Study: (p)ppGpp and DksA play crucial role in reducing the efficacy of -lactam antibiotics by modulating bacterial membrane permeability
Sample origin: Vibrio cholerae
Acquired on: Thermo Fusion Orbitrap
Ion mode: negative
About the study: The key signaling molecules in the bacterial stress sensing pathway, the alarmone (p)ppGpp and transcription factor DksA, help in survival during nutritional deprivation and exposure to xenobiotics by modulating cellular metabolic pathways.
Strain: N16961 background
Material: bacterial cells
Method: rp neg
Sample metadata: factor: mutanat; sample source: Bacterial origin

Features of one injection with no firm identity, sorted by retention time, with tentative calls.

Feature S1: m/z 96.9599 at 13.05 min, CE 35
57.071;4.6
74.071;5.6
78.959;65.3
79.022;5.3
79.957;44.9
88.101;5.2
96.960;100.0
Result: Reads as inorganic or metal-containing ion. (p = 0.65)

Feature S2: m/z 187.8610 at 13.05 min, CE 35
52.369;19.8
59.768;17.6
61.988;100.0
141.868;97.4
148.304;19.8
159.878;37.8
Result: Reads as inorganic or metal-containing ion. A better scan would help confirm this. (p = 0.78)

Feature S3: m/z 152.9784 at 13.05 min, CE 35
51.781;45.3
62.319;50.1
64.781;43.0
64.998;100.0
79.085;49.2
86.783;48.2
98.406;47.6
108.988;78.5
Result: Reads as inorganic or metal-containing ion. A better scan would help confirm this. (p = 0.78)

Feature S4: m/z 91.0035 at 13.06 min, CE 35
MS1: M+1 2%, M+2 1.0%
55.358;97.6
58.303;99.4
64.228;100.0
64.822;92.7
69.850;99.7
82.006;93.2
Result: Reads as inorganic or metal-containing ion. A better scan would help confirm this. (p = 0.78)

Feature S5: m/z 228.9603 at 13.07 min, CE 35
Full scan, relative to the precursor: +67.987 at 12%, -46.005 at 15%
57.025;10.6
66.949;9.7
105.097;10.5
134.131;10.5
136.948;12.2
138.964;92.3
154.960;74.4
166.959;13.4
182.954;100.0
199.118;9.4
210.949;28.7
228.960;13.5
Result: Reads as inorganic or metal-containing ion. (p = 0.80)

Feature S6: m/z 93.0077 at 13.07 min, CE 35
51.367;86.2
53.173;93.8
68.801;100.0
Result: Reads as inorganic or metal-containing ion. A better scan would help confirm this. (p = 0.78)

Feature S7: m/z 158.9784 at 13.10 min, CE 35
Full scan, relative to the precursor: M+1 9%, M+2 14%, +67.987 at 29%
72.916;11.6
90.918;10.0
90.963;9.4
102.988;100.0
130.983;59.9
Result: Reads as inorganic or metal-containing ion. (p = 0.65)

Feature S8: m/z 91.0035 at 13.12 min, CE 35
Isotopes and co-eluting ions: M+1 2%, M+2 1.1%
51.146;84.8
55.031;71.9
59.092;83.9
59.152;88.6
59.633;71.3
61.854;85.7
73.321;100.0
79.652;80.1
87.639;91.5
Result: Reads as inorganic or metal-containing ion. A better scan would help confirm this. (p = 0.78)
